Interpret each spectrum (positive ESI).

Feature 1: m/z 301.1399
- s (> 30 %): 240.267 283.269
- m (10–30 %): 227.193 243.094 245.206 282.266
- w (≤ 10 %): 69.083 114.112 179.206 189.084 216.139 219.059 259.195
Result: Ion formula C16H22NaO4+; adduct and structure open. This ion alone may not settle the call. Retention 1342 s.

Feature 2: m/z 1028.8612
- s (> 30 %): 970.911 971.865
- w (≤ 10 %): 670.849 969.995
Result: Best ion formula, uncertain: C67H114NO6+. Some main peaks are unassigned, so the spectrum may be mixed. Retention 1345 s.

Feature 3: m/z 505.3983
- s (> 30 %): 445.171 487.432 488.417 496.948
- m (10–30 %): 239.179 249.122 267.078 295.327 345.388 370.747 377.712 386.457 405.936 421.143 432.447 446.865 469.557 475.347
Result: Best ion formula, uncertain: C30H53N2O4+. This scan alone may not settle the call. Some main peaks are unassigned, so the spectrum may be mixed. Retention 1346 s.

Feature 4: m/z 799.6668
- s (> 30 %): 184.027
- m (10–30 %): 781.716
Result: Best ion formula, uncertain: C46H92N2O6P+. This scan alone may not settle the call. Retention 1353 s.

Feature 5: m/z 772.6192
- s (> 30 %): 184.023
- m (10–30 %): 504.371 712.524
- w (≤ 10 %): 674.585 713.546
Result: Best ion formula, uncertain: C44H87NO7P+. This scan alone may not settle the call. Retention 1360 s.

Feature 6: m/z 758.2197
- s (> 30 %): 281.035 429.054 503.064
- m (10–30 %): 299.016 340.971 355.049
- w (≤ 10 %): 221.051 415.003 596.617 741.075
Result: Likely siloxane background ion. This scan alone may not settle the call. Retention 1365 s.

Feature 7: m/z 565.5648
- s (> 30 %): 282.279 [C18H36NO+] 299.306 [C18H39N2O+] 310.310 [C20H40NO+] 327.337 [C20H43N2O+]
- m (10–30 %): 281.295 [C18H37N2+] 309.326 [C20H41N2+]
- w (≤ 10 %): 565.567 [precursor]
Result: [M+H]+ of C36H72N2O2; probably N-[2-(hexadecanoylamino)ethyl]octadecanamide, CCCCCCCCCCCCCCCCCC(=O)NCCNC(=O)CCCCCCCCCCCCCCC or a near isomer. Likely class: Fatty Acyls. Retention 1367 s.
Structure candidates for C36H72N2O2 [M+H]+, most likely first: N-[2-(hexadecanoylamino)ethyl]octadecanamide, CCCCCCCCCCCCCCCCCC(=O)NCCNC(=O)CCCCCCCCCCCCCCC: 0.73 | other: 0.27

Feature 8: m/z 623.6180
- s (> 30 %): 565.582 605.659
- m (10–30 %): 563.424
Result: Likely inorganic or metal-containing ion. Retention 1368 s.

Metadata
MS platform: LTQ Velos ETD
Preparation in this study: Modified Folch (MPLEx) extraction of 200 µL CSF; lipids reconstituted in methanol, CSH C18 UPLC, Velos-ETD Orbitrap, positive mode, HCD and CID fragmentation.
Method: lipidomics LC-MS/MS positive mode
Run type: pooled QC
Study: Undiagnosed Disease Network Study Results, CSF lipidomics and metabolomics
